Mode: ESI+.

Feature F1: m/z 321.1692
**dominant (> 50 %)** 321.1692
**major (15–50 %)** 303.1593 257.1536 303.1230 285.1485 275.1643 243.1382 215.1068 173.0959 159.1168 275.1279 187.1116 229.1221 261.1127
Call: Ion C18H25O5+, likely [M+H]+ of C18H24O5; structure open. Confidence 0.88. Observed at 6.0 min.
Peak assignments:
  321.1692 C18H25O5+ (precursor)
  303.1593 C18H23O4+
  285.1485 C18H21O3+
  275.1643 C17H23O3+
  275.1279 C16H19O4+
  261.1127 C15H17O4+
  257.1536 C17H21O2+
  243.1382 C16H19O2+
  229.1221 C15H17O2+
  215.1068 C14H15O2+

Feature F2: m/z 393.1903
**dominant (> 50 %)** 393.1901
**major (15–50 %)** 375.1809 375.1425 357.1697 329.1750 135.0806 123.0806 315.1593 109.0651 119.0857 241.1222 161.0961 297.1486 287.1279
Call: Ion C21H29O7+, likely [M+H]+ of C21H28O7; structure open. Confidence 0.84. Observed at 6.0 min.
Peak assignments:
  393.1901 C21H29O7+ (precursor)
  375.1809 C21H27O6+
  357.1697 C21H25O5+
  329.1750 C20H25O4+
  315.1593 C19H23O4+
  297.1486 C19H21O3+
  287.1279 C17H19O4+
  241.1222 C16H17O2+
  119.0857 C9H11+
  109.0651 C7H9O+

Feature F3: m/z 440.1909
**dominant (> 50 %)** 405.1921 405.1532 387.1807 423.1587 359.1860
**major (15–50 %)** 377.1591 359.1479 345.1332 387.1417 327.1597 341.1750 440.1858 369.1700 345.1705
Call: Ion C21H30NO9+, likely [M+NH4]+ of C21H26O9; structure open. Observed at 6.0 min.

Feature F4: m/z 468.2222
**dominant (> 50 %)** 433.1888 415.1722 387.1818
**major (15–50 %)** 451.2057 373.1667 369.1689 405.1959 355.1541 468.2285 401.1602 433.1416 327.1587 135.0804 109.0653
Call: Ion C23H34NO9+, likely [M+NH4]+ of C23H30O9; structure open. Confidence 0.95. Observed at 6.1 min.
Peak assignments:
  468.2285 C23H34NO9+ (precursor)
  401.1602 C22H25O7+
  387.1818 C22H27O6+
  355.1541 C21H23O5+
  327.1587 C20H23O4+
  109.0653 C7H9O+

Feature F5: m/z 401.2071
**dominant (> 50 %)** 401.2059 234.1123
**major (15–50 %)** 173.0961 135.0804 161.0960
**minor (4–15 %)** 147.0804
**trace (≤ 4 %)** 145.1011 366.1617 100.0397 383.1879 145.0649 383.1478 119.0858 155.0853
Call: Ion C22H29N2O5+, likely [M+H]+ of C22H28N2O5; structure open. Confidence 0.85. Observed at 6.2 min.
Peak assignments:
  401.2059 C22H29N2O5+ (precursor)
  234.1123 C13H16NO3+
  147.0804 C10H11O+
  145.0649 C10H9O+
  100.0397 C4H6NO2+
Possible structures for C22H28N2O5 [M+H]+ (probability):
  20% CC(Cc1ccc(OCC2CNC(=O)O2)cc1)NCC(O)COc1ccccc1 (in silico)
  80% none of these

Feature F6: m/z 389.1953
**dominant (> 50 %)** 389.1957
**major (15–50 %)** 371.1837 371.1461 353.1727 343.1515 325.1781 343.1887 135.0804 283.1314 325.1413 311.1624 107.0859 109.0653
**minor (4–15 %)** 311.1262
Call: Tentative composition C22H29O6+. Another ion of the same compound would help confirm this. Confidence 0.71. Observed at 6.3 min.
Peak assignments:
  389.1957 C22H29O6+ (precursor)
  109.0653 C7H9O+
  107.0859 C8H11+

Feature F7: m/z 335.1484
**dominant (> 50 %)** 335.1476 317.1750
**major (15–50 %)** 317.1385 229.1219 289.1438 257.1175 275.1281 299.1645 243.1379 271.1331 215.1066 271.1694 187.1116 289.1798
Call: Ion C18H23O6+, likely [M+H]+ of C18H22O6; structure open. Confidence 0.71. Observed at 6.4 min.
Peak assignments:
  335.1476 C18H23O6+ (precursor)
  317.1385 C18H21O5+
  289.1438 C17H21O4+
  275.1281 C16H19O4+
  271.1331 C17H19O3+
  257.1175 C16H17O3+
  243.1379 C16H19O2+
  229.1219 C15H17O2+
  215.1066 C14H15O2+

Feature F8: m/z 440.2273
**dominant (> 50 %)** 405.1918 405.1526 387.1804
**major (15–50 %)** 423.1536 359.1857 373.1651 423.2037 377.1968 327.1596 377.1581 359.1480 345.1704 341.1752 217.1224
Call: Ion C22H34NO8+, likely [M+NH4]+ of C22H30O8; structure open. Confidence 0.90. Observed at 6.4 min.
Peak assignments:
  405.1918 C22H29O7+
  387.1804 C22H27O6+
  377.1968 C21H29O6+
  373.1651 C21H25O6+
  359.1857 C21H27O5+
  345.1704 C20H25O5+
  341.1752 C21H25O4+
  327.1596 C20H23O4+
  217.1224 C14H17O2+

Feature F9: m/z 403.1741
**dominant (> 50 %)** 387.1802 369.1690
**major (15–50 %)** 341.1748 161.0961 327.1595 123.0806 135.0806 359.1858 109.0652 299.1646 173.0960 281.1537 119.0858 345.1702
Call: Reads as metal adduct ion. Confidence 0.54. Observed at 6.4 min.

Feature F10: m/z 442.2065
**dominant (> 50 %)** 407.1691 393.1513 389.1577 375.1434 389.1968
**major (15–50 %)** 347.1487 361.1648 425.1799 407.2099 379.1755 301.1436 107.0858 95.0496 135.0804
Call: Ion C21H32NO9+, likely [M+NH4]+ of C21H28O9; structure open. Confidence 0.98. Observed at 6.5 min.
Peak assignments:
  379.1755 C20H27O7+
  375.1434 C20H23O7+
  361.1648 C20H25O6+
  347.1487 C19H23O6+
  301.1436 C18H21O4+
  107.0858 C8H11+
  95.0496 C6H7O+

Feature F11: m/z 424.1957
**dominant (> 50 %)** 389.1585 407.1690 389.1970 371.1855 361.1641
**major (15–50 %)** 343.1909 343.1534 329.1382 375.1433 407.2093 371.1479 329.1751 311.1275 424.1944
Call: Ion C21H30NO8+, likely [M+NH4]+ of C21H26O8; structure open. Confidence 0.93. Observed at 6.6 min.
Peak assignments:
  424.1944 C21H30NO8+ (precursor)
  375.1433 C20H23O7+
  361.1641 C20H25O6+
  329.1751 C20H25O4+
  329.1382 C19H21O5+
  311.1275 C19H19O4+

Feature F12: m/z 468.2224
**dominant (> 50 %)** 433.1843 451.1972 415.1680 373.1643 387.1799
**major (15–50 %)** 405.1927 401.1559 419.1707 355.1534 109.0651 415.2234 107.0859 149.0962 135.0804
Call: Ion C23H34NO9+, likely [M+NH4]+ of C23H30O9; structure open. Confidence 0.97. Observed at 6.6 min.
Peak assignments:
  451.1972 C23H31O9+
  419.1707 C22H27O8+
  387.1799 C22H27O6+
  373.1643 C21H25O6+
  355.1534 C21H23O5+
  109.0651 C7H9O+
  107.0859 C8H11+

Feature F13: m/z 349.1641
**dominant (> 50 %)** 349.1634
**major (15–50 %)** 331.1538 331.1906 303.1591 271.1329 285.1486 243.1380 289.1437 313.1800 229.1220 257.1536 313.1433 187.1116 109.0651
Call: Ion C19H25O6+, likely [M+H]+ of C19H24O6; structure open. Confidence 0.86. Observed at 6.7 min.
Peak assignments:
  349.1634 C19H25O6+ (precursor)
  331.1538 C19H23O5+
  313.1433 C19H21O4+
  303.1591 C18H23O4+
  289.1437 C17H21O4+
  285.1486 C18H21O3+
  271.1329 C17H19O3+
  257.1536 C17H21O2+
  243.1380 C16H19O2+
  229.1220 C15H17O2+
  109.0651 C7H9O+

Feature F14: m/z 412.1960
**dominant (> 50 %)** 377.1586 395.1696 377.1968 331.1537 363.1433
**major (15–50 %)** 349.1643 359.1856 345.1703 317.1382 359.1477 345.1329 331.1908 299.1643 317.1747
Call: Ion C20H30NO8+, likely [M+NH4]+ of C20H26O8; structure open. Confidence 0.97. Observed at 6.7 min.
Peak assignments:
  395.1696 C20H27O8+
  363.1433 C19H23O7+
  349.1643 C19H25O6+
  345.1329 C19H21O6+
  331.1537 C19H23O5+
  317.1747 C19H25O4+
  317.1382 C18H21O5+
  299.1643 C19H23O3+

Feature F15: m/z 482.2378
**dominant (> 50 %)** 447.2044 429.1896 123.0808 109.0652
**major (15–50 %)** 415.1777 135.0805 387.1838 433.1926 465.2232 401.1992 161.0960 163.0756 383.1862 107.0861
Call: Composition C24H36NO9+; not identified further. Confidence 1.00. Observed at 6.8 min.
Peak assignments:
  383.1862 C23H27O5+
  163.0756 C10H11O2+
  109.0652 C7H9O+
  107.0861 C8H11+

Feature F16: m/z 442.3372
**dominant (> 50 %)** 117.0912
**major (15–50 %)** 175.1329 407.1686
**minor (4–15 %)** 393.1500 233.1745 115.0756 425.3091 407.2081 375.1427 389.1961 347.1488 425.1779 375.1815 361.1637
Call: Tentatively PPG (7), CC(O)COC(C)COC(C)COC(C)COC(C)COC(C)COC(C)CO (C21H44O8, [M+NH4]+). A better scan would help confirm this. Confidence 0.60. Observed at 7.0 min.
Peak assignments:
  233.1745 C12H25O4+
  175.1329 C9H19O3+
  117.0912 C6H13O2+
  115.0756 C6H11O2+
Possible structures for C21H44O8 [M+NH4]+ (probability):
  60% PPG (7), CC(O)COC(C)COC(C)COC(C)COC(C)COC(C)COC(C)CO
  40% none of these

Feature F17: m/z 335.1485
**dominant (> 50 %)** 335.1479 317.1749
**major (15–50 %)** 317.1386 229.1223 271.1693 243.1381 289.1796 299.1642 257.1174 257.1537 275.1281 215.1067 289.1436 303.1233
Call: Ion C18H23O6+, likely [M+H]+ of C18H22O6; structure open. Confidence 0.70. Observed at 7.0 min.
Peak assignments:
  335.1479 C18H23O6+ (precursor)
  317.1386 C18H21O5+
  303.1233 C17H19O5+
  289.1436 C17H21O4+
  275.1281 C16H19O4+
  257.1537 C17H21O2+
  257.1174 C16H17O3+
  243.1381 C16H19O2+
  229.1223 C15H17O2+
  215.1067 C14H15O2+

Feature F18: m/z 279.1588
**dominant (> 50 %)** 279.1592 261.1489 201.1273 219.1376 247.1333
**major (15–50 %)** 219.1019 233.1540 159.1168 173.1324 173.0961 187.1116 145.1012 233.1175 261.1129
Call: Ion C16H23O4+, likely [M+H]+ of C16H22O4; structure open. Confidence 0.88. Observed at 7.0 min.
Peak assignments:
  279.1592 C16H23O4+ (precursor)
  261.1489 C16H21O3+
  247.1333 C15H19O3+
  233.1540 C15H21O2+
  233.1175 C14H17O3+
  219.1376 C14H19O2+
  219.1019 C13H15O3+
  201.1273 C14H17O+
  173.1324 C13H17+

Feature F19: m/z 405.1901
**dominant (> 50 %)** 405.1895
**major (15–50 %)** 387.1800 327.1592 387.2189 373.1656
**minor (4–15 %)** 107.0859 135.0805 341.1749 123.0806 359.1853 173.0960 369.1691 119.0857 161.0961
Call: Ion C22H29O7+, likely [M+H]+ of C22H28O7; structure open. Confidence 0.71. Observed at 7.1 min.
Peak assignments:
  405.1895 C22H29O7+ (precursor)
  387.1800 C22H27O6+
  373.1656 C21H25O6+
  369.1691 C22H25O5+
  359.1853 C21H27O5+
  341.1749 C21H25O4+
  327.1592 C20H23O4+
  119.0857 C9H11+
  107.0859 C8H11+

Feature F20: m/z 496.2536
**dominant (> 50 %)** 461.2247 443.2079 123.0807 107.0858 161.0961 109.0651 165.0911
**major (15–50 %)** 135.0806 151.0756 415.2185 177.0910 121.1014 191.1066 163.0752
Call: Ion C25H38NO9+, likely [M+NH4]+ of C25H34O9; structure open. Confidence 0.95. Observed at 7.1 min.
Peak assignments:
  443.2079 C25H31O7+
  191.1066 C12H15O2+
  177.0910 C11H13O2+
  165.0911 C10H13O2+
  163.0752 C10H11O2+
  151.0756 C9H11O2+
  109.0651 C7H9O+
  107.0858 C8H11+

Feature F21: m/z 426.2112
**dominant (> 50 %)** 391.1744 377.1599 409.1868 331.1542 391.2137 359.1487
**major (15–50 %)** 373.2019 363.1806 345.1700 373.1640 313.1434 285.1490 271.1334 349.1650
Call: Ion C21H32NO8+, likely [M+NH4]+ of C21H28O8; structure open. Confidence 0.97. Observed at 7.2 min.
Peak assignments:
  409.1868 C21H29O8+
  377.1599 C20H25O7+
  373.1640 C21H25O6+
  363.1806 C20H27O6+
  359.1487 C20H23O6+
  349.1650 C19H25O6+
  345.1700 C20H25O5+
  331.1542 C19H23O5+
  313.1434 C19H21O4+
  285.1490 C18H21O3+

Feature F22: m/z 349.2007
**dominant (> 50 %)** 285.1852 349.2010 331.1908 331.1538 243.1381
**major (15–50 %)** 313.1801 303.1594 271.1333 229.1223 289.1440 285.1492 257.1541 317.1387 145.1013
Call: Ion C20H29O5+, likely [M+H]+ of C20H28O5; structure open. Confidence 0.83. Observed at 7.2 min.
Peak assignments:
  349.2010 C20H29O5+ (precursor)
  331.1908 C20H27O4+
  313.1801 C20H25O3+
  303.1594 C18H23O4+
  289.1440 C17H21O4+
  285.1852 C19H25O2+
  285.1492 C18H21O3+
  271.1333 C17H19O3+
  257.1541 C17H21O2+
  243.1381 C16H19O2+
  229.1223 C15H17O2+
Possible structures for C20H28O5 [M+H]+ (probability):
  7% Tricholomalide A, C=C1COC2C3C(=O)CC(C(C)C)C3(C)CC3OC(=O)CC3(C)C12O
  6% CC(C)C12C=C3C(O)CC4C5(C)CCC(OC5=O)C4(C)C3(CC1)OO2
  87% none of these

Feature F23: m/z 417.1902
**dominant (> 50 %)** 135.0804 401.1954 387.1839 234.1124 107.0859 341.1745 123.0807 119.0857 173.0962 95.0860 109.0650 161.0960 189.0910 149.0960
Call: Ion C23H29O7+, likely [M+H]+ of C23H28O7; structure open. Confidence 0.83. Observed at 7.5 min.
Peak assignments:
  341.1745 C21H25O4+
  189.0910 C12H13O2+
  119.0857 C9H11+
  109.0650 C7H9O+
  107.0859 C8H11+
  95.0860 C7H11+

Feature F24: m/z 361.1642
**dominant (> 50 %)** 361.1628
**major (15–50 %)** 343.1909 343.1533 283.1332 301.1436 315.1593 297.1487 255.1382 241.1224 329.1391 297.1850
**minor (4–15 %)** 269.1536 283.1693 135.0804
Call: Precursor loses H2O to 343.1533, CH2O2 to 315.1593, C2H4O2 to 301.1436, CH2O2 + H2O to 297.1487. Observed at 7.5 min.

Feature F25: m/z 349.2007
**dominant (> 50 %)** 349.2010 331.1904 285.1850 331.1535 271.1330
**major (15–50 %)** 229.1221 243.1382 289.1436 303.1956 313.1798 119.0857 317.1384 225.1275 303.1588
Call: Ion C20H29O5+, likely [M+H]+ of C20H28O5; structure open. Confidence 0.87. Observed at 7.6 min.
Peak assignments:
  349.2010 C20H29O5+ (precursor)
  331.1904 C20H27O4+
  313.1798 C20H25O3+
  303.1956 C19H27O3+
  303.1588 C18H23O4+
  289.1436 C17H21O4+
  285.1850 C19H25O2+
  271.1330 C17H19O3+
  243.1382 C16H19O2+
  229.1221 C15H17O2+
  119.0857 C9H11+

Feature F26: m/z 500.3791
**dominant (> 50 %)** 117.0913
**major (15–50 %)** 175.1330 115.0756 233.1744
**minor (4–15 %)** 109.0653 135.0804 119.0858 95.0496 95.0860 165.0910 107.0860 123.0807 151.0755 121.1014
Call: Likely PPG (8), CC(O)COC(C)COC(C)COC(C)COC(C)COC(C)COC(C)COC(C)CO or a close isomer (C24H50O9, [M+NH4]+). Class: Organooxygen compounds. Confidence 0.79. Observed at 7.7 min.
Peak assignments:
  233.1744 C12H25O4+
  175.1330 C9H19O3+
  165.0910 C10H13O2+
  151.0755 C9H11O2+
  119.0858 C9H11+
  117.0913 C6H13O2+
  115.0756 C6H11O2+
  109.0653 C7H9O+
  107.0860 C8H11+
  95.0860 C7H11+
  95.0496 C6H7O+
Possible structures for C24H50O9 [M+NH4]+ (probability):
  21% PPG (8), CC(O)COC(C)COC(C)COC(C)COC(C)COC(C)COC(C)COC(C)CO
  79% none of these

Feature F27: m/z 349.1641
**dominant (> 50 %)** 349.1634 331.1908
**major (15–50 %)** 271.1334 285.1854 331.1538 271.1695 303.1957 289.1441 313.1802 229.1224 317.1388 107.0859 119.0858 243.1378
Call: Ion C19H25O6+, likely [M+H]+ of C19H24O6; structure open. Confidence 0.85. Observed at 7.9 min.
Peak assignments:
  349.1634 C19H25O6+ (precursor)
  331.1538 C19H23O5+
  317.1388 C18H21O5+
  289.1441 C17H21O4+
  271.1695 C18H23O2+
  271.1334 C17H19O3+
  243.1378 C16H19O2+
  229.1224 C15H17O2+
  119.0858 C9H11+
  107.0859 C8H11+

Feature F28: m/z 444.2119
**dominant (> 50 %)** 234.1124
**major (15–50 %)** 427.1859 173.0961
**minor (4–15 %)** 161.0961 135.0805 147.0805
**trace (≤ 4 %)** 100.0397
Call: [M+NH4]+ of C23H26N2O6, probably CC(C)(c1ccc(OCC2CNC(=O)O2)cc1)c1ccc(OCC2CNC(=O)O2)cc1. Class: Benzene and substituted derivatives. Confidence 0.73. Observed at 8.0 min.
Peak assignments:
  427.1859 C23H27N2O6+
  234.1124 C13H16NO3+ (*C(C)(C)c1ccc(OCC2CNC(=O)O2)cc1)
  147.0805 C10H11O+
Possible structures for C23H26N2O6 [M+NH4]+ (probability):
  73% CC(C)(c1ccc(OCC2CNC(=O)O2)cc1)c1ccc(OCC2CNC(=O)O2)cc1
  27% none of these

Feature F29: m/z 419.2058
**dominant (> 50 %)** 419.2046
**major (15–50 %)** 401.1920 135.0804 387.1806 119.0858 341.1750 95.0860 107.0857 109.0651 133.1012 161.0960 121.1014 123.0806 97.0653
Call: Tentative composition C23H31O7+. Confidence 0.90. Observed at 8.1 min.
Peak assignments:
  419.2046 C23H31O7+ (precursor)
  387.1806 C22H27O6+
  341.1750 C21H25O4+
  119.0858 C9H11+
  109.0651 C7H9O+
  107.0857 C8H11+
  97.0653 C6H9O+
  95.0860 C7H11+

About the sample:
Source given for the study: environmental samples
Acquired on: Q Exactive
Preparation in this study: Seawater solid-phase extraction on PPL cartridges, analysed by untargeted LC-MS/MS on a Q Exactive.
Extract: PPL solid-phase extraction
Material: coastal sea water DOM
Study: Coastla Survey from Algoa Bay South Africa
